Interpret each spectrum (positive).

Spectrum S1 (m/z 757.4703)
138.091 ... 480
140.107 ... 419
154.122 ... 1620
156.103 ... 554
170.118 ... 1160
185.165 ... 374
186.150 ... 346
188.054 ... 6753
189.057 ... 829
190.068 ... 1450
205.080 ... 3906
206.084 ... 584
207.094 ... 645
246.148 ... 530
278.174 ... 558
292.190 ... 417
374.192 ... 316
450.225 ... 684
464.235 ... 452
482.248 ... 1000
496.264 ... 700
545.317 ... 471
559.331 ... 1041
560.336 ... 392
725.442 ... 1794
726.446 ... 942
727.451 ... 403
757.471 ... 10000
Tentatively CCC(C)C(C(CC(=O)N1CCCC1C(OC)C(C)C(=O)NC(Cc1ccccc1)c1nccs1)OC)N(C)C(=O)C(NC(=O)C(N)C(C)C)C(C)C or a related isomer (C40H64N6O6S, [M+H]+). Estimated probability 0.51. RT 3.0 min.
Assigned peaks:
  757.471 C40H65N6O6S+ precursor
  726.446 C39H62N6O5S+•
  725.442 C39H61N6O5S+ loss of CH4O
  545.317 C29H45N4O4S+
  496.264 C28H38N3O3S+
  482.248 C27H36N3O3S+
  292.190 C17H26NO3+
  278.174 C16H24NO3+
  246.148 C15H20NO2+
  207.094 C11H15N2S+
  205.080 C11H13N2S+
  190.068 C11H12NS+
  188.054 C7H10NO5+
  185.165 C10H21N2O+
  170.118 C9H16NO2+
  156.103 C8H14NO2+
  154.122 C9H16NO+
  140.107 C8H14NO+
  138.091 C8H12NO+
Structure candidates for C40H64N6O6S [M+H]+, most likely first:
  CCC(C)C(C(CC(=O)N1CCCC1C(OC)C(C)C(=O)NC(Cc1ccccc1)c1nccs1)OC)N(C)C(=O)C(NC(=O)C(C)(C)NC)C(C)C, p=0.18
  CCC(C)C(C(CC(=O)N1CCCC1C(OC)C(C)C(=O)NC(Cc1ccccc1)c1nccs1)OC)N(C)C(=O)C(NC(=O)C(C)(C)CN)C(C)C, p=0.07
  CCC(C)C(C(CC(=O)N1CCCC1C(OC)C(C)C(=O)NC(Cc1ccccc1)c1nccs1)OC)N(C)C(=O)C(NC(=O)C(N)C(C)C)C(C)C, p=0.04
  not listed, p=0.71

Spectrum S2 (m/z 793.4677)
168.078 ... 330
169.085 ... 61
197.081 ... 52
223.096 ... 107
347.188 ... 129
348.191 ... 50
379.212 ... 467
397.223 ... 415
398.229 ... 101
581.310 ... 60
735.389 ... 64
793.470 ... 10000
Ion formula probably C41H66N6NaO6S+. This scan alone may not settle the call. Estimated probability 0.88. RT 3.0 min.
Assigned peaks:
  793.470 C41H66N6NaO6S+ precursor
  735.389 C37H56N6NaO6S+ loss of C4H10
  168.078 C10H11NNa+
Structure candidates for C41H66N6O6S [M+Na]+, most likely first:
  CCC(C)C(C(CC(=O)N1CCCC1C(OC)C(C)C(=O)NC(Cc1ccccc1)c1nccs1)OC)N(C)C(=O)C(NC(=O)C(NC)C(C)C)C(C)C, p=0.42
  CCC(C)C(C(CC(=O)N1CCCC1C(OC)C(C)C(=O)NC(Cc1ccccc1)c1nccs1)OC)N(C)C(=O)C(NC(=O)C(C)(C)CNC)C(C)C, p=0.12
  not listed, p=0.46

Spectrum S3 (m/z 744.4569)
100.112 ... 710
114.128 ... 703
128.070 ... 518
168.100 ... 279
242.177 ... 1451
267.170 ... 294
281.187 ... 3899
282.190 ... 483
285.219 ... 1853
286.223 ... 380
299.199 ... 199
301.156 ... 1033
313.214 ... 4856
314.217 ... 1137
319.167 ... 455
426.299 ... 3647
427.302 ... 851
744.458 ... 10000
By mass alone: 114.128 C7H16N+, 100.112 C6H14N+. RT 3.1 min.

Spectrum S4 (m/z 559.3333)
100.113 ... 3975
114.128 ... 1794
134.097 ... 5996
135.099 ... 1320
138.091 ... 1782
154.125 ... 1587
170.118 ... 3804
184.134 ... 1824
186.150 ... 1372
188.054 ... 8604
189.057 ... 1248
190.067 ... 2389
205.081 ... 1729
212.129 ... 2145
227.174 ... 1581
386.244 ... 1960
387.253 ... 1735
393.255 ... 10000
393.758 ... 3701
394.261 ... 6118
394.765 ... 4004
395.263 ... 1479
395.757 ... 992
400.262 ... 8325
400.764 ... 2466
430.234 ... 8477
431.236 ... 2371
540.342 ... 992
Ion formula probably C30H47N4O4S+. Estimated probability 0.58. RT 3.1 min.
Assigned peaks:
  387.253 C24H35O4+
  227.174 C12H23N2O2+
  212.129 C11H18NO3+
  205.081 C11H13N2S+
  188.054 C5H8N4O4+•
  184.134 C10H18NO2+
  170.118 C9H16NO2+
  138.091 C8H12NO+
  134.097 C9H12N+
  114.128 C7H16N+
  100.113 C6H14N+
Structure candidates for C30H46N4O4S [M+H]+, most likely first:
  CCC(C)C(NC)C(CC(=O)N1CCCC1C(OC)C(C)C(=O)NC(Cc1ccccc1)c1nccs1)OC, p=0.14
  not listed, p=0.86

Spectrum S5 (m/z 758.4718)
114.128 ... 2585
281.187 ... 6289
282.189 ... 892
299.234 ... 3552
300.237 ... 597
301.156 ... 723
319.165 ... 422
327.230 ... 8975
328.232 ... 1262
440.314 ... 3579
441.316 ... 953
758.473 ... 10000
Ion formula probably C40H64N5O9+. Estimated probability 0.51. RT 3.1 min.
Assigned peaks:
  758.473 C40H64N5O9+ precursor
  319.165 C17H23N2O4+
  301.156 C17H21N2O3+
  299.234 C16H31N2O3+
  281.187 C15H25N2O3+
  114.128 C7H16N+

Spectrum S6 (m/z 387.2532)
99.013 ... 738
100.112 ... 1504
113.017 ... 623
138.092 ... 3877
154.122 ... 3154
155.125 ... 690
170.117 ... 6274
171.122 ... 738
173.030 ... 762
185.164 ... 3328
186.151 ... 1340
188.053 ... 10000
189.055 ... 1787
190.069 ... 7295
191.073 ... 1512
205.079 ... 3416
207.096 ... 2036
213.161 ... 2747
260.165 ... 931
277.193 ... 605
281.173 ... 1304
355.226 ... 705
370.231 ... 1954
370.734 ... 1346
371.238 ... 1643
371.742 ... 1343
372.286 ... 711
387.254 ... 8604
By mass alone: 100.112 C6H14N+. RT 3.2 min.

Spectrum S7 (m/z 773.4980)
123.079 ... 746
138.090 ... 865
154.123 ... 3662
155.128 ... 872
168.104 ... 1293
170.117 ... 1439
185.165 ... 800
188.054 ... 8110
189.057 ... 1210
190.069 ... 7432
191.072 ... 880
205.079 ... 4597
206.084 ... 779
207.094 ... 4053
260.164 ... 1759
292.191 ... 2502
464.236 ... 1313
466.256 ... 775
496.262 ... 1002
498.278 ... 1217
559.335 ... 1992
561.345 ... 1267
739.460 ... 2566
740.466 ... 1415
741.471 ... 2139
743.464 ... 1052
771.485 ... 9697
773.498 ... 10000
Neutral losses: CH4O to 741.471. By mass alone: 154.123 C9H16NO+. RT 3.2 min.

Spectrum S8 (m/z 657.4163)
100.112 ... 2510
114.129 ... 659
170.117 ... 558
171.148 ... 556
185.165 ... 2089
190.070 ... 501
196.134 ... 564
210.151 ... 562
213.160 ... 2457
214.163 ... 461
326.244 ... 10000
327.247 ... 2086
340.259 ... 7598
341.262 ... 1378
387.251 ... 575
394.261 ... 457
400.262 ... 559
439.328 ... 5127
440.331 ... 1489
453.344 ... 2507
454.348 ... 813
By mass alone: 114.129 C7H16N+, 100.112 C6H14N+. RT 3.2 min.

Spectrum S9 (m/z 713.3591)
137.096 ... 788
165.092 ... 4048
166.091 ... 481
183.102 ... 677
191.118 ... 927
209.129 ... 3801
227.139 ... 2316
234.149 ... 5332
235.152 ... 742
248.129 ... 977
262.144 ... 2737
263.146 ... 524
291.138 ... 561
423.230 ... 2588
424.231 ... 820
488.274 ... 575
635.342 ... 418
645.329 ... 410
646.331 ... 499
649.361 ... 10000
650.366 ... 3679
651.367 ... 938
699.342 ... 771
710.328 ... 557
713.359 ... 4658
Ion formula probably C37H53N4O8S+. Estimated probability 0.59. RT 3.2 min.
Assigned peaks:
  713.359 C37H53N4O8S+ precursor
  699.342 C36H51N4O8S+ loss of CH2
  635.342 C35H47N4O7+ loss of C2H6OS
  262.144 C15H20NO3+
  248.129 C14H18NO3+
  234.149 C14H20NO2+
  227.139 C11H19N2O3+
  209.129 C11H17N2O2+
  191.118 C11H15N2O+
  183.102 C10H15O3+
  166.091 C6H16NO2S+
  165.092 C10H13O2+
  137.096 C9H13O+

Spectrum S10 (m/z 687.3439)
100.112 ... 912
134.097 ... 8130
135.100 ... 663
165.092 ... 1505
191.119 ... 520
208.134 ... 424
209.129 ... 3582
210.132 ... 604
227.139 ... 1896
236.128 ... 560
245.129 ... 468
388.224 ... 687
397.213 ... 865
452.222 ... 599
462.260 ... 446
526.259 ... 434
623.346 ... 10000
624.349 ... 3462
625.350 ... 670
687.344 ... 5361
Ion formula probably C35H51N4O8S+. Estimated probability 0.79. RT 3.2 min.
Assigned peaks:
  687.344 C35H51N4O8S+ precursor
  388.224 C21H30N3O4+
  245.129 C14H17N2O2+
  236.128 C13H18NO3+
  227.139 C11H19N2O3+
  209.129 C11H17N2O2+
  208.134 C12H18NO2+
  191.119 C11H15N2O+
  165.092 C10H13O2+
  134.097 C9H12N+
  100.112 C6H14N+

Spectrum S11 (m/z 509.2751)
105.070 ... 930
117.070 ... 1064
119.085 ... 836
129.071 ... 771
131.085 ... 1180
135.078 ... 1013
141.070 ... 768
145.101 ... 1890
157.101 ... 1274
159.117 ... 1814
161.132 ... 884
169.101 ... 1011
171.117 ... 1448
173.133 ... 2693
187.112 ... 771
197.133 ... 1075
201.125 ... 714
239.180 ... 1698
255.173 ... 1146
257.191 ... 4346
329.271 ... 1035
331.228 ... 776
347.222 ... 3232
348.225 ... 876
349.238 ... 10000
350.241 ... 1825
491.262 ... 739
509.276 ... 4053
Ion formula probably C27H41O9+. Estimated probability 0.81. RT 3.2 min.
Assigned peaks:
  509.276 C27H41O9+ precursor
  491.262 C27H39O8+ loss of H2O
  349.238 C21H33O4+
  347.222 C21H31O4+
  331.228 C21H31O3+
  257.191 C18H25O+
  255.173 C18H23O+
  239.180 C18H23+
  197.133 C15H17+
  187.112 C13H15O+
  173.133 C13H17+
  171.117 C13H15+
  169.101 C13H13+
  161.132 C12H17+
  159.117 C12H15+
  157.101 C12H13+
  145.101 C11H13+
  141.070 C11H9+
  131.085 C10H11+
  129.071 C10H9+
  119.085 C9H11+
  117.070 C9H9+
  105.070 C8H9+

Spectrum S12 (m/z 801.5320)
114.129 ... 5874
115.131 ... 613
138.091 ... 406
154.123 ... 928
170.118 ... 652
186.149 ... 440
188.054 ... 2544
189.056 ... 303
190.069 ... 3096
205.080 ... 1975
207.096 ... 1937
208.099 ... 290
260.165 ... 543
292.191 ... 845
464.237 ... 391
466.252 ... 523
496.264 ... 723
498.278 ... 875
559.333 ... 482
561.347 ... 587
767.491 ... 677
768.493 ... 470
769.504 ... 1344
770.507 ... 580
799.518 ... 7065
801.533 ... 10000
Neutral losses: CH4O to 769.504. By mass alone: 170.118 C9H16NO2+, 154.123 C9H16NO+, 114.129 C7H16N+. RT 3.2 min.

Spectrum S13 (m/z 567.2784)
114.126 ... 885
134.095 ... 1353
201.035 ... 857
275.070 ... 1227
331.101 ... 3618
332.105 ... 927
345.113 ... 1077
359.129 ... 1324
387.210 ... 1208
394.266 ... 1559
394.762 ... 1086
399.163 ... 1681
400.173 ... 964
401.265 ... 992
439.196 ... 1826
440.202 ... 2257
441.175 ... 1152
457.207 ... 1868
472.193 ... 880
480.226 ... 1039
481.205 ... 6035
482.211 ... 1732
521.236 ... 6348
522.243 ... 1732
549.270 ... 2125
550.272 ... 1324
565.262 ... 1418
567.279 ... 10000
Neutral losses: C2H6O to 521.236. RT 3.2 min.

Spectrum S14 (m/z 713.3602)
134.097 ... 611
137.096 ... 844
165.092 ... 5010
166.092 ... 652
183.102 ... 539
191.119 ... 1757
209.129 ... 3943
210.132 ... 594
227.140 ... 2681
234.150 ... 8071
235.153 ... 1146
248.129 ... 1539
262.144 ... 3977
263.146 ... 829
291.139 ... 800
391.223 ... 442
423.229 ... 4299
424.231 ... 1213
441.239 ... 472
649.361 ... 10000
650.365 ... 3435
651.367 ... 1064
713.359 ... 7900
Ion formula probably C37H53N4O8S+. Estimated probability 0.59. RT 3.3 min.
Assigned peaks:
  713.359 C37H53N4O8S+ precursor
  391.223 C21H31N2O5+
  262.144 C15H20NO3+
  248.129 C14H18NO3+
  234.150 C14H20NO2+
  227.140 C11H19N2O3+
  209.129 C11H17N2O2+
  191.119 C11H15N2O+
  183.102 C10H15O3+
  165.092 C10H13O2+
  137.096 C9H13O+
  134.097 C9H12N+

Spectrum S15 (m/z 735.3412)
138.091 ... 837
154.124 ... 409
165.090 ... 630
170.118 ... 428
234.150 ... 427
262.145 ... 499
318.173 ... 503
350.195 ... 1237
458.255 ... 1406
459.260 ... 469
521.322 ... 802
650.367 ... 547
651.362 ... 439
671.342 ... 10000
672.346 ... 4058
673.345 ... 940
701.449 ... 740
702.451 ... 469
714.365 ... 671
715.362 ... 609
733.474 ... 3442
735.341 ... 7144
Ion C37H52N4NaO8S+, likely [M+Na]+ of C37H52N4O8S; structure open. This ion alone may not settle the call. Estimated probability 0.85. RT 3.3 min.
Assigned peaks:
  735.341 C37H52N4NaO8S+ precursor
  318.173 C15H28NO4S+
  262.145 C15H20NO3+
  234.150 C14H20NO2+
  170.118 C9H16NO2+
  165.090 C10H13O2+
  138.091 C8H12NO+

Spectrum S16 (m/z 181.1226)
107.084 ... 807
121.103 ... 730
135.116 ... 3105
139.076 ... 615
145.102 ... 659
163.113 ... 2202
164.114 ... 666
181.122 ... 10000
[M+H]+ of C11H16O2, probably Dihydroactinidiolide, CC1(C)CCCC2(C)OC(=O)C=C12. Class: Benzofurans. Estimated probability 0.81. RT 3.3 min.
Assigned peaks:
  181.122 C11H17O2+ precursor
  145.102 C11H13+ loss of 2 H2O
  139.076 C8H11O2+ loss of C3H6
  135.116 C10H15+ loss of CH2O2
  107.084 C8H11+ loss of C3H6O2
Structure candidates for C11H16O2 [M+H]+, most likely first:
  Dihydroactinidiolide, CC1(C)CCCC2(C)OC(=O)C=C12, p=0.81
  not listed, p=0.19

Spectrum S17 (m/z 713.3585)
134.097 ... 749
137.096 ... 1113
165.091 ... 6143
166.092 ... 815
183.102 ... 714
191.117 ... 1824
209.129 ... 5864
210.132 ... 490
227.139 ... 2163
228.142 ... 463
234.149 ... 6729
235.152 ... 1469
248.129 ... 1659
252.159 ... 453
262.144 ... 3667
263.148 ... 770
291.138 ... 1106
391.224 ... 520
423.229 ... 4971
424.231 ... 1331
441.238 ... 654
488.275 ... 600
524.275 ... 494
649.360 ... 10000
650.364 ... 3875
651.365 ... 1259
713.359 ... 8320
Ion formula probably C37H53N4O8S+. Estimated probability 0.59. RT 3.3 min.
Assigned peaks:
  713.359 C37H53N4O8S+ precursor
  262.144 C15H20NO3+
  252.159 C14H22NO3+
  248.129 C14H18NO3+
  234.149 C14H20NO2+
  227.139 C11H19N2O3+
  209.129 C11H17N2O2+
  191.117 C11H15N2O+
  183.102 C10H15O3+
  165.091 C10H13O2+
  137.096 C9H13O+
  134.097 C9H12N+

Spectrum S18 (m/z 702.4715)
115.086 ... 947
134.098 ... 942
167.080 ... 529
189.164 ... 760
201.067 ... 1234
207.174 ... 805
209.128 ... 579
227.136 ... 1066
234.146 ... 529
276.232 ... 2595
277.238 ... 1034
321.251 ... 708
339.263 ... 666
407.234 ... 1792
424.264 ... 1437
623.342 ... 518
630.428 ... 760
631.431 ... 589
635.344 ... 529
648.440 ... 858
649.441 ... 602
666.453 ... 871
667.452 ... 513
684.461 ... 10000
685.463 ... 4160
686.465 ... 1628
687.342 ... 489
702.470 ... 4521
Neutral losses: H2O to 684.461. By mass alone: 115.086 C5H11N2O+. RT 3.3 min.

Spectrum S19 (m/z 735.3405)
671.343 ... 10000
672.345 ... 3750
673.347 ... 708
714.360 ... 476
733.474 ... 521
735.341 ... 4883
Ion C37H52N4NaO8S+, likely [M+Na]+ of C37H52N4O8S; structure open. This ion alone may not settle the call. Estimated probability 0.87. RT 3.3 min.

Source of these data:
Source: Cyanobacteria
MS platform: maXis
Project: Cyanobacteria Plate 32 33 34
Keywords: cyanobacterial extracts
